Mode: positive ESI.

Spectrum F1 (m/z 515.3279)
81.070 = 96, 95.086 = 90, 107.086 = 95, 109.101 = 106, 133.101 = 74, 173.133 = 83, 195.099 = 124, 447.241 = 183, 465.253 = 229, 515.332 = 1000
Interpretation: Fragments with one fitting formula: 173.133 C13H17+, 109.101 C8H13+, 107.086 C8H11+, 95.086 C7H11+, 81.070 C6H9+. Eluted at 265 s.

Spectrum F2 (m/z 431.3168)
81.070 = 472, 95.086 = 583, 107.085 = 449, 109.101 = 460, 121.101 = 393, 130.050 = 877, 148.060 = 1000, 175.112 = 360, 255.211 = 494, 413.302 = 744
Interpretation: Composition C27H43O4+; not identified further. Class: Steroids and steroid derivatives. This scan alone may not settle the call. Confidence 0.96. Eluted at 304 s.
Assigned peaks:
- m/z 81.070 C6H9+
- m/z 95.086 C7H11+
- m/z 107.085 C8H11+
- m/z 109.101 C8H13+
- m/z 175.112 C12H15O+
- m/z 255.211 C19H27+

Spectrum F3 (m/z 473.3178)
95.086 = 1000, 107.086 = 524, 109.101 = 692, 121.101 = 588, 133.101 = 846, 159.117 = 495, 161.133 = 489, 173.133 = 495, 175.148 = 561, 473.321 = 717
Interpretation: Fragments with one fitting formula: 173.133 C13H17+, 161.133 C12H17+, 159.117 C12H15+, 109.101 C8H13+, 107.086 C8H11+, 95.086 C7H11+. Candidate ion formulas, none certain: C29H46O3P+ (100% of fragment height). Eluted at 303 s.

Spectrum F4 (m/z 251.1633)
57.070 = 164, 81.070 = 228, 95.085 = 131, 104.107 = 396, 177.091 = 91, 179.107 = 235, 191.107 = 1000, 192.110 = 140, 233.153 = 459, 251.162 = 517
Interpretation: Precursor loses H2O to 233.153. Fragments with one fitting formula: 104.107 C5H14NO+, 95.085 C7H11+, 81.070 C6H9+, 57.070 C4H9+. Often a marker: 104.107 (choline); isomers are possible. Eluted at 296 s.

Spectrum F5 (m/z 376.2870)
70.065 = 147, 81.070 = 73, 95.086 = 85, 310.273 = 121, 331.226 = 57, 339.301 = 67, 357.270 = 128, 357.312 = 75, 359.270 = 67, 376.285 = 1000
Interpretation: Tentative composition C23H38NO3+. Confidence 0.78. Eluted at 247 s.
Assigned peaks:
- m/z 70.065 C4H8N+
- m/z 81.070 C6H9+
- m/z 95.086 C7H11+
- m/z 310.273 C19H36NO2+ loss of C4H2O
- m/z 331.226 C21H31O3+ loss of C2H7N
- m/z 376.285 C23H38NO3+ (precursor)

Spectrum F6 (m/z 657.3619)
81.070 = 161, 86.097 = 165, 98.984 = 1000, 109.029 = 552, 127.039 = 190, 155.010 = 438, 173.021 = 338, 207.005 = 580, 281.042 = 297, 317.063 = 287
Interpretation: Fragments with one fitting formula: 86.097 C5H12N+, 81.070 C6H9+. Often a marker: 86.097 (leucine or isoleucine immonium); isomers are possible. Eluted at 308 s.

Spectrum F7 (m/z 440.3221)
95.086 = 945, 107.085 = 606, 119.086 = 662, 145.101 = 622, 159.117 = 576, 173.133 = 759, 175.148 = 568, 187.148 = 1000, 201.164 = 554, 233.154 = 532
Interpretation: Tentative composition C29H43O3+. What was isolated is the M+1 isotope of that ion. Confidence 0.84. Eluted at 256 s.

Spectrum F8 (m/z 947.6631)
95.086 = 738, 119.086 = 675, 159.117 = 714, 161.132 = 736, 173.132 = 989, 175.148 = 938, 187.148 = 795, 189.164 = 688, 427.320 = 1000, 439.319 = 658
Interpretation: Fragments with one fitting formula: 173.132 C13H17+, 161.132 C12H17+, 159.117 C12H15+, 119.086 C9H11+, 95.086 C7H11+. Eluted at 263 s.

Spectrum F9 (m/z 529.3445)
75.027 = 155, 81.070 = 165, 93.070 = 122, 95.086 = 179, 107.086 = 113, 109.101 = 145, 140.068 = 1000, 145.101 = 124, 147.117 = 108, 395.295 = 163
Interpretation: Fragments with one fitting formula: 109.101 C8H13+, 107.086 C8H11+, 95.086 C7H11+, 93.070 C7H9+, 81.070 C6H9+. Eluted at 266 s.

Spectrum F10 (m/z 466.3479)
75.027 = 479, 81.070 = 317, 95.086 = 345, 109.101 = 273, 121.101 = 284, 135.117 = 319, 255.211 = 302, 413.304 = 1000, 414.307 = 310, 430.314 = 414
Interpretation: Ion C27H48NO5+, likely [M+NH4]+ of C27H44O5; structure open. Confidence 0.87. Eluted at 304 s.
Assigned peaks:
- m/z 81.070 C6H9+
- m/z 95.086 C7H11+
- m/z 109.101 C8H13+
- m/z 135.117 C10H15+
- m/z 255.211 C19H27+
- m/z 413.304 C27H41O3+ loss of 2 H2O + NH3

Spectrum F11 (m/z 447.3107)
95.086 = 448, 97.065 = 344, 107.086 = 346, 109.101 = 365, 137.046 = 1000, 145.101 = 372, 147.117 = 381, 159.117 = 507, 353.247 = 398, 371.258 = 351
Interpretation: Tentative composition C27H43O5+. Confidence 0.74. Eluted at 248 s.
Assigned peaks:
- m/z 95.086 C7H11+
- m/z 97.065 C6H9O+
- m/z 107.086 C8H11+
- m/z 109.101 C8H13+
- m/z 159.117 C12H15+
- m/z 353.247 C24H33O2+ loss of C3H10O3
- m/z 371.258 C24H35O3+ loss of C3H8O2

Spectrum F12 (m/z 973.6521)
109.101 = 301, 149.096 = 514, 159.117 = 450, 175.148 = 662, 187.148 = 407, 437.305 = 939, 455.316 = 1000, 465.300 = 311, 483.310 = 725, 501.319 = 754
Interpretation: Fragments with one fitting formula: 159.117 C12H15+, 109.101 C8H13+. Eluted at 282 s.

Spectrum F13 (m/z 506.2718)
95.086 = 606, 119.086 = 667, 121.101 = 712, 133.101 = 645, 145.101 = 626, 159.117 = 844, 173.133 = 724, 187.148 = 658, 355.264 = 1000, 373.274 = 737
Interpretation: Fragments with one fitting formula: 173.133 C13H17+, 159.117 C12H15+, 119.086 C9H11+, 95.086 C7H11+. Candidate ion formulas, none certain: C27H40NO8+ (100% of fragment height). Eluted at 231 s.

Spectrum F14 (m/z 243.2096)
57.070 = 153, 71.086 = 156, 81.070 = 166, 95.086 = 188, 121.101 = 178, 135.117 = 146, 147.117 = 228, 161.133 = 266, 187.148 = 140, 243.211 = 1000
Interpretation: Tentative composition C18H27+. Possibly formed in the source. Confidence 0.85. Eluted at 279 s.
Assigned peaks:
- m/z 57.070 C4H9+
- m/z 71.086 C5H11+
- m/z 81.070 C6H9+
- m/z 95.086 C7H11+
- m/z 135.117 C10H15+
- m/z 161.133 C12H17+ loss of C6H10
- m/z 187.148 C14H19+ loss of C4H8
- m/z 243.211 C18H27+ (precursor)

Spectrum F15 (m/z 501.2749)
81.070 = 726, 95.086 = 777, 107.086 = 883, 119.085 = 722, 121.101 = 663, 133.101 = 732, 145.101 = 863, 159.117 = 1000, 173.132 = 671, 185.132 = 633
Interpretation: Fragments with one fitting formula: 173.132 C13H17+, 159.117 C12H15+, 119.085 C9H11+, 107.086 C8H11+, 95.086 C7H11+, 81.070 C6H9+. Candidate ion formulas, none certain: C29H42O5P+ (100% of fragment height); C31H37N2O4+ (95% of fragment height). Eluted at 231 s.

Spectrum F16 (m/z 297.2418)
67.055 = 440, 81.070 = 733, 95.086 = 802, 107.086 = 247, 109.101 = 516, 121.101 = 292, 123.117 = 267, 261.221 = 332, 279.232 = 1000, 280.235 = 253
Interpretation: Tentatively the lipid FA 18:1;O2 (C18H34O4, [M+H-H2O]+). Confidence 0.55. Eluted at 225 s.
Assigned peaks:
- m/z 67.055 C5H7+
- m/z 81.070 C6H9+
- m/z 95.086 C7H11+
- m/z 107.086 C8H11+
- m/z 109.101 C8H13+
- m/z 123.117 C9H15+
- m/z 261.221 C18H29O+ loss of 2 H2O
- m/z 279.232 C18H31O2+ loss of H2O

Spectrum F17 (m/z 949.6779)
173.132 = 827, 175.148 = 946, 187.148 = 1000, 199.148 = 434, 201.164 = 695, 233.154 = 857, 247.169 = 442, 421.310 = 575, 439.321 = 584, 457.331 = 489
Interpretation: Fragments with one fitting formula: 173.132 C13H17+. Eluted at 258 s.

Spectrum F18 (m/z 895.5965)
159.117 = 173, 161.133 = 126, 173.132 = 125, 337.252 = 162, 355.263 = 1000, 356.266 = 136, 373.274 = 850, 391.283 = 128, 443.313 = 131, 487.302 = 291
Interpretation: Fragments with one fitting formula: 173.132 C13H17+, 161.133 C12H17+, 159.117 C12H15+. Eluted at 245 s.

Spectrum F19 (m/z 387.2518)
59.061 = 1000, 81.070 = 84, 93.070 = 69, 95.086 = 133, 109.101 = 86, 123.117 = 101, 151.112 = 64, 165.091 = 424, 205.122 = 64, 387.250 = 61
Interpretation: Ion C24H35O4+, likely [M+H]+ of C24H34O4; structure open. Some main peaks are unassigned, so the spectrum may be mixed. Eluted at 308 s.

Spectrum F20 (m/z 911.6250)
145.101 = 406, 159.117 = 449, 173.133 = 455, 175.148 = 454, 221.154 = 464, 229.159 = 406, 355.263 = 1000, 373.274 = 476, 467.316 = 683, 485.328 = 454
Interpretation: Fragments with one fitting formula: 173.133 C13H17+, 159.117 C12H15+. Eluted at 238 s.

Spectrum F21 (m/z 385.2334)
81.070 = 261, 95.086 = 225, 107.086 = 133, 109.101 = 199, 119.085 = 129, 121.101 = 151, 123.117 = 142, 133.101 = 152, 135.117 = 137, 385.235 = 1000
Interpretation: Fragments with one fitting formula: 135.117 C10H15+, 123.117 C9H15+, 119.085 C9H11+, 109.101 C8H13+, 107.086 C8H11+, 95.086 C7H11+, 81.070 C6H9+. Candidate ion formulas, none certain: C19H33N2O6+ (96% of fragment height). Eluted at 297 s.

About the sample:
Species: Mus musculus
Mass spectrometer: Q Exactive
Study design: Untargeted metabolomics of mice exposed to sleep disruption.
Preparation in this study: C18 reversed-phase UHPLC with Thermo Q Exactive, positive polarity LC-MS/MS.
Strain: C57BL/6N
Method: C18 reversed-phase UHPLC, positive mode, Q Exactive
Treatment: sleep disruption (group not specified)
Dataset: ONR MouseStudy
Repository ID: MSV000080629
